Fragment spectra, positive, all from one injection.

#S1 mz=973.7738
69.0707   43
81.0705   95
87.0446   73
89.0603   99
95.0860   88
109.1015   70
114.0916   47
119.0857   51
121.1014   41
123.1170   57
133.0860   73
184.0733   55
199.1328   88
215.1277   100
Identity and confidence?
Low-mass fragments fit 109.1015 C8H13+, 95.0860 C7H11+, 89.0603 C4H9O2+, 87.0446 C4H7O2+, 81.0705 C6H9+, 69.0707 C5H9+. Collision energy 25.

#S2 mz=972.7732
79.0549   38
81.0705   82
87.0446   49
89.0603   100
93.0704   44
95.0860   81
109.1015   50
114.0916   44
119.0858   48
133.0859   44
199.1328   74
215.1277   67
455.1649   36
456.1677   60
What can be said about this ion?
Low-mass fragments fit 109.1015 C8H13+, 95.0860 C7H11+, 93.0704 C7H9+, 89.0603 C4H9O2+, 87.0446 C4H7O2+, 81.0705 C6H9+, 79.0549 C6H7+. Collision energy 25.

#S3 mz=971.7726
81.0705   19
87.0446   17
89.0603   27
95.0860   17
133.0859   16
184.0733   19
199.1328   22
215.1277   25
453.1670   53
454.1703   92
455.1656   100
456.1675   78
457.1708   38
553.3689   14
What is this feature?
Low-mass fragments fit 95.0860 C7H11+, 89.0603 C4H9O2+, 87.0446 C4H7O2+, 81.0705 C6H9+. Collision energy 25.

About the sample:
Source: Mus musculus
Mass spectrometer: Thermo Q Exactive Plus Orbitrap
Preparation in this study: Liver homogenized in water, extracted with CHCl3/MeOH with internal standards, phase separation with ammonium acetate; direct infusion ESI positive on Q Exactive Plus, LipidXplorer quantification.
Sample: treatment: vehicle (PBS); time: 12 weeks; material: liver; condition: PBS; sample source: Liver
Study: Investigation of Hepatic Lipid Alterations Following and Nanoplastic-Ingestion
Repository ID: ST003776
